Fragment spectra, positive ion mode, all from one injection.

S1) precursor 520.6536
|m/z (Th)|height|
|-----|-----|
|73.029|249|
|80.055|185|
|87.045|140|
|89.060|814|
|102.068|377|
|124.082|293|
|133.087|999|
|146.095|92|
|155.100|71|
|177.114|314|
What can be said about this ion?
Low-mass fragments fit 89.060 C4H9O2+, 87.045 C4H7O2+, 73.029 C3H5O2+. Commonly read as 89.060 (polyethylene glycol unit), though other structures fit. No confident formula. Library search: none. Observed at 4.6 min.

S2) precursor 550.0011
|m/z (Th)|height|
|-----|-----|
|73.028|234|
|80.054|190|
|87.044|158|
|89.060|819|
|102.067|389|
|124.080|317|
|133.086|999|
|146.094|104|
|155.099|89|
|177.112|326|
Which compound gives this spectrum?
Low-mass fragments fit 89.060 C4H9O2+, 87.044 C4H7O2+, 73.028 C3H5O2+. Commonly read as 89.060 (polyethylene glycol unit), though other structures fit. No confident formula. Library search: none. Observed at 4.6 min.

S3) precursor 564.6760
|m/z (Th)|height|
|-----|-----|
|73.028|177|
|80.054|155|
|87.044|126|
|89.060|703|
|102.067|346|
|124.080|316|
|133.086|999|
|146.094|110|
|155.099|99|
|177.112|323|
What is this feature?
Low-mass fragments fit 89.060 C4H9O2+, 87.044 C4H7O2+, 73.028 C3H5O2+. Commonly read as 89.060 (polyethylene glycol unit), though other structures fit. No confident formula. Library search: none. Observed at 4.6 min.

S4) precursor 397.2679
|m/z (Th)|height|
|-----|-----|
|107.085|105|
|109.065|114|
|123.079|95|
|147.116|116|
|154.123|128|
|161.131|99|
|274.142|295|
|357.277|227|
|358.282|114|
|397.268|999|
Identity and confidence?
Low-mass fragments fit 147.116 C11H15+, 107.085 C8H11+. No confident formula. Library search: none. Observed at 5.3 min.

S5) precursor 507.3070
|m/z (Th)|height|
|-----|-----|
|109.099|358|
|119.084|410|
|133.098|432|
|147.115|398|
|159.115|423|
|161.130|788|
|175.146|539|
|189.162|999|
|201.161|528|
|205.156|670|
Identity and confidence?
Ranked ion formulas (unconfirmed): C30H44NaO5+ (score 0.19, explains 100%). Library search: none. Observed at 5.3 min.

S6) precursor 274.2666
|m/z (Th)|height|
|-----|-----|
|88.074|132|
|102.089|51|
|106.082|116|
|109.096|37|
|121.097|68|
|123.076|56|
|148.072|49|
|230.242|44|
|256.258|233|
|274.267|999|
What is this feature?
No confident formula. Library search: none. Observed at 5.4 min.

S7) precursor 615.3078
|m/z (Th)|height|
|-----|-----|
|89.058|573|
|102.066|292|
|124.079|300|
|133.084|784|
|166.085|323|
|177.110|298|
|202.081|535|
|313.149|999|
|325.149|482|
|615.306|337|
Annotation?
Low-mass fragments fit 89.058 C4H9O2+. Commonly read as 89.058 (polyethylene glycol unit), though other structures fit. No confident formula. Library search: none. Observed at 5.4 min.

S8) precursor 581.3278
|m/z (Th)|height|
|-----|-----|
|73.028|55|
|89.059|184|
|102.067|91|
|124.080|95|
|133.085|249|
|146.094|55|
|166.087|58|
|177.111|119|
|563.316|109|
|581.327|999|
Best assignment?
Neutral losses: H2O to 563.316. Low-mass fragments fit 89.059 C4H9O2+, 73.028 C3H5O2+. Commonly read as 89.059 (polyethylene glycol unit), though other structures fit. No confident formula. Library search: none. Observed at 5.5 min.

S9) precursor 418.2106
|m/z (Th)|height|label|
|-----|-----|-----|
|118.086|50|C5H12NO2+|
|123.078|54||
|130.064|999|C9H8N+|
|131.068|79||
|229.132|328|C14H17N2O+ (loss of C11H11NO2)|
|289.153|633|C16H21N2O3+ (loss of C9H7N)|
|290.158|94||
|301.153|337|C17H21N2O3+ (loss of C8H7N)|
|302.158|72||
|415.304|65||
Annotation?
Ion C25H28N3O3+, likely [M+H]+ of C25H27N3O3; structure open. Observed at 5.5 min.

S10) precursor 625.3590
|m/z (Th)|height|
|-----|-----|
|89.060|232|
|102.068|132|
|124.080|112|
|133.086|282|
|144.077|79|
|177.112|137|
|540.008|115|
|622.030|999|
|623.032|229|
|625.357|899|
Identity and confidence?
Low-mass fragments fit 89.060 C4H9O2+. Commonly read as 89.060 (polyethylene glycol unit), though other structures fit. No confident formula. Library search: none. Observed at 5.5 min.

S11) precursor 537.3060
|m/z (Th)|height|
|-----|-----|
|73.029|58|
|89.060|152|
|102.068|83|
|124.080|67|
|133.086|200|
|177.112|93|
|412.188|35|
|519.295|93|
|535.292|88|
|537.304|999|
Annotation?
Neutral losses: H2O to 519.295. Low-mass fragments fit 89.060 C4H9O2+, 73.029 C3H5O2+. Commonly read as 89.060 (polyethylene glycol unit), though other structures fit. No confident formula. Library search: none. Observed at 5.5 min.

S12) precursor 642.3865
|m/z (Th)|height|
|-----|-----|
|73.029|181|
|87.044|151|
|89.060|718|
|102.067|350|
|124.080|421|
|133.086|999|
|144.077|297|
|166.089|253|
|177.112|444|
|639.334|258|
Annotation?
Low-mass fragments fit 89.060 C4H9O2+, 87.044 C4H7O2+, 73.029 C3H5O2+. Commonly read as 89.060 (polyethylene glycol unit), though other structures fit. No confident formula. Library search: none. Observed at 5.6 min.

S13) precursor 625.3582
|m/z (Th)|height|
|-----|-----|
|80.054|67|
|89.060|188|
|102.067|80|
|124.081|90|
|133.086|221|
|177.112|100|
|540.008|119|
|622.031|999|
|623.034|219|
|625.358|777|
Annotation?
Low-mass fragments fit 133.086 C6H13O3+, 89.060 C4H9O2+. Commonly read as 133.086 (polyethylene glycol unit), 89.060 (polyethylene glycol unit), though other structures fit. No confident formula. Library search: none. Observed at 5.6 min.

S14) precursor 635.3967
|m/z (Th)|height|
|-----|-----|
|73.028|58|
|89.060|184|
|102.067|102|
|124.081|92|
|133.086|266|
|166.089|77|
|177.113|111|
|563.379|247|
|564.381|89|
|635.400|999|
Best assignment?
Low-mass fragments fit 89.060 C4H9O2+, 73.028 C3H5O2+. Commonly read as 89.060 (polyethylene glycol unit), though other structures fit. No confident formula. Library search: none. Observed at 5.6 min.

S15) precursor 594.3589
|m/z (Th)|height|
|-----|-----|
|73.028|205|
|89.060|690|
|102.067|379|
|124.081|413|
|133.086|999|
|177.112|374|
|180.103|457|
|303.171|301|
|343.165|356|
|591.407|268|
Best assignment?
Low-mass fragments fit 89.060 C4H9O2+, 73.028 C3H5O2+. Commonly read as 89.060 (polyethylene glycol unit), though other structures fit. No confident formula. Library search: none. Observed at 5.6 min.

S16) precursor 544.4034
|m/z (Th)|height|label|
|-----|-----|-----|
|89.060|107|C4H9O2+|
|102.068|51||
|124.081|63||
|133.087|123|C6H13O3+|
|154.124|211||
|301.159|61||
|355.266|47||
|444.261|50||
|526.393|139|C26H56NO9+ (loss of H2O)|
|544.404|999|C26H58NO10+ (precursor)|
What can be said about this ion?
Tentative composition C26H58NO10+. This spectrum alone may not be enough to confirm it. Observed at 5.7 min.

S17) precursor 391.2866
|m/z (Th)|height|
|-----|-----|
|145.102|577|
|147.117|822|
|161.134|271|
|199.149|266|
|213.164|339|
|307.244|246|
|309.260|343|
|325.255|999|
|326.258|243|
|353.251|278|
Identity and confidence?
The ion is C24H39O4+. A better scan would help confirm this. Observed at 5.7 min.

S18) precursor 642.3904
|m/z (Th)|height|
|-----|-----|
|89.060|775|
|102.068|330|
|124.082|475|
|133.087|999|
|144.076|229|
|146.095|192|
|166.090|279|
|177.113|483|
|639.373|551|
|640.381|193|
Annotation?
Low-mass fragments fit 89.060 C4H9O2+. Commonly read as 89.060 (polyethylene glycol unit), though other structures fit. No confident formula. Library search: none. Observed at 5.7 min.

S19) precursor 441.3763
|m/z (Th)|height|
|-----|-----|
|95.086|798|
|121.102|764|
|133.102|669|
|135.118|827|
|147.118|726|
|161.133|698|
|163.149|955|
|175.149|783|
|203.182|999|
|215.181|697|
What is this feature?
Low-mass fragments fit 161.133 C12H17+, 135.118 C10H15+, 133.102 C10H13+, 121.102 C9H13+, 95.086 C7H11+. No confident formula. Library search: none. Observed at 5.8 min.

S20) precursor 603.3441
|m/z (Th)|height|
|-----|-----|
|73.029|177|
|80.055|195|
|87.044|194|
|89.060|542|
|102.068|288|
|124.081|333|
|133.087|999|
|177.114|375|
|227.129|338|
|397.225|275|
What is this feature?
Low-mass fragments fit 89.060 C4H9O2+, 87.044 C4H7O2+, 73.029 C3H5O2+. Commonly read as 89.060 (polyethylene glycol unit), though other structures fit. No confident formula. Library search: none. Observed at 5.8 min.

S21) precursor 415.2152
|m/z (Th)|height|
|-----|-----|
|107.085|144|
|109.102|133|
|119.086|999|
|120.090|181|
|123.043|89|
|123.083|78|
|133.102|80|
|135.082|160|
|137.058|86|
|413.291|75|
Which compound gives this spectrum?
Low-mass fragments fit 133.102 C10H13+, 119.086 C9H11+, 109.102 C8H13+, 107.085 C8H11+. No confident formula. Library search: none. Observed at 5.8 min.

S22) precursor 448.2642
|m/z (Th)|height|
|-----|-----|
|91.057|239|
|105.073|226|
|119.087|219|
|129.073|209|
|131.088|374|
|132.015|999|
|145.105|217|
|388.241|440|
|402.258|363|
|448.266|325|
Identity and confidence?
Neutral losses: CH2O2 to 402.258, C2H4O2 to 388.241. No confident formula. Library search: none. Observed at 5.9 min.

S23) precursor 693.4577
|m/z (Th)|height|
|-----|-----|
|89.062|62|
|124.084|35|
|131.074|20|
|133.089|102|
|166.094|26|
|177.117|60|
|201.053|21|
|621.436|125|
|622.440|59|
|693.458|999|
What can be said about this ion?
No confident formula. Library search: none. Observed at 5.9 min.

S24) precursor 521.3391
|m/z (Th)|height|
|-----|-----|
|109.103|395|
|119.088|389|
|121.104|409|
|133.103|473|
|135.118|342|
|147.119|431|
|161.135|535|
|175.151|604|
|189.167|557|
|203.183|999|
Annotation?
Tentative composition C30H50O5P+. Much of the strong signal is not assigned to this ion. Observed at 5.9 min.

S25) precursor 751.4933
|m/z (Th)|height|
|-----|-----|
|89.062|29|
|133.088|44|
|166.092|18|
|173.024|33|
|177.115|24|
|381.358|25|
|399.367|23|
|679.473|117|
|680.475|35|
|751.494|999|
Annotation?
No confident formula. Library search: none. Observed at 6.1 min.

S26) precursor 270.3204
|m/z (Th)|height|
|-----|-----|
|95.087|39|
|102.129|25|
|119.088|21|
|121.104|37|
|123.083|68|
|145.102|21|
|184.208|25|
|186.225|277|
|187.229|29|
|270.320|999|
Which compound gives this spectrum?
No confident formula. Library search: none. Observed at 6.1 min.

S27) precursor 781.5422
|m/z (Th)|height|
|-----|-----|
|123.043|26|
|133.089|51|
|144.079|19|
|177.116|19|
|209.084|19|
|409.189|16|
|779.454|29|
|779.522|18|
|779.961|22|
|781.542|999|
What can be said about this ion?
No confident formula. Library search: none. Observed at 6.7 min.

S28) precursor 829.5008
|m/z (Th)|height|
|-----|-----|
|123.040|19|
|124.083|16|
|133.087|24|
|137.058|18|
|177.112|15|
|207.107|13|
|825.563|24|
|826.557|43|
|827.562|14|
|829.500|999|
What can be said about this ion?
No confident formula. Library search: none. Observed at 6.9 min.

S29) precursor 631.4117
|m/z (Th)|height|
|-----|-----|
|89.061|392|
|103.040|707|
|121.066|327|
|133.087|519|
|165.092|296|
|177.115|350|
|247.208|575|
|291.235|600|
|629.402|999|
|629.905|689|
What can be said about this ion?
Low-mass fragments fit 165.092 C10H13O2+. No confident formula. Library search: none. Observed at 7.0 min.

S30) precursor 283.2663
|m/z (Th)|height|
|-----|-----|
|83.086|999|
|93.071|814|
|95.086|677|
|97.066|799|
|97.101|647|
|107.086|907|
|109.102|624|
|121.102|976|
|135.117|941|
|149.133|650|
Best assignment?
Low-mass fragments fit 83.086 C6H11+. No confident formula. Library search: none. Observed at 7.0 min.

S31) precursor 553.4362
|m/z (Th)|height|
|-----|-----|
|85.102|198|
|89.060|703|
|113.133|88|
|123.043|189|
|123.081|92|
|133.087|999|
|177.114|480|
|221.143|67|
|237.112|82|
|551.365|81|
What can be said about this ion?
Low-mass fragments fit 113.133 C8H17+, 89.060 C4H9O2+, 85.102 C6H13+. Commonly read as 89.060 (polyethylene glycol unit), though other structures fit. No confident formula. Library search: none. Observed at 7.1 min.

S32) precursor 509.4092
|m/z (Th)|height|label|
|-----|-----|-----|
|71.086|153|C5H11+|
|85.102|245|C6H13+|
|89.060|990||
|123.040|92||
|123.080|107||
|133.086|999||
|134.091|106||
|177.114|434||
|321.243|91||
|327.202|99|C14H31O8+ (loss of C13H26)|
What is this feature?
Tentative composition C27H57O8+. Observed at 7.2 min.
Candidates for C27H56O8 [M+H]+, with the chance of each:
  0.18 CCCCCCCCCCCCCOCCOCCOCCOCCOCCOCCOCCO
  0.09 CC(C)CCCCCCCCCCOCCOCCOCCOCCOCCOCCOCCO
  0.73 something else

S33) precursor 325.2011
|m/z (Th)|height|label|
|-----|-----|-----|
|119.085|45|C9H11+|
|121.102|46|C9H13+|
|123.042|52||
|123.083|114||
|139.074|44|C8H11O2+ (loss of C10H18O3)|
|179.107|48|C11H15O2+ (loss of C7H14O3)|
|265.110|54||
|269.137|145|C14H21O5+ (loss of C4H8)|
|323.149|54||
|325.201|999|C18H29O5+ (precursor)|
Which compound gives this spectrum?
Tentative composition C18H29O5+. Observed at 7.2 min.
Candidates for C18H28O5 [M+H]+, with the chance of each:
  0.10 Hymeglusin, CC(=CC(=O)O)C=C(C)CC(C)CCCCC1OC(=O)C1CO
  0.04 CC(=CC(=O)O)C=C(C)C(C)CCCCCC1OC(=O)C1CO
  0.86 something else

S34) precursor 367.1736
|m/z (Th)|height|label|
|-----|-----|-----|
|109.100|494|C8H13+|
|119.087|433||
|123.043|745|C7H7O2+|
|123.081|999||
|137.095|323|C9H13O+|
|193.085|356|C11H13O3+ (loss of C8H14O4)|
|209.079|423|C11H13O4+ (loss of C8H14O3)|
|221.119|385||
|237.113|676|C13H17O4+ (loss of C6H10O3)|
|365.158|391||
Annotation?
Tentative composition C19H27O7+. A better scan would help confirm this. Observed at 7.5 min.
Candidates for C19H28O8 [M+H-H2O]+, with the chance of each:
  0.30 Artesunate, CC1CCC2C(C)C(OC(=O)CCC(=O)O)OC3OC4(C)CCC1C32OO4
  0.70 something else

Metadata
Source: Homo sapiens
MS platform: maXis
Extract: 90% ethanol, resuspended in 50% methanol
Material: feces (swab extract)
Method: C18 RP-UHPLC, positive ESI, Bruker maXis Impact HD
Study: feeding study
Repository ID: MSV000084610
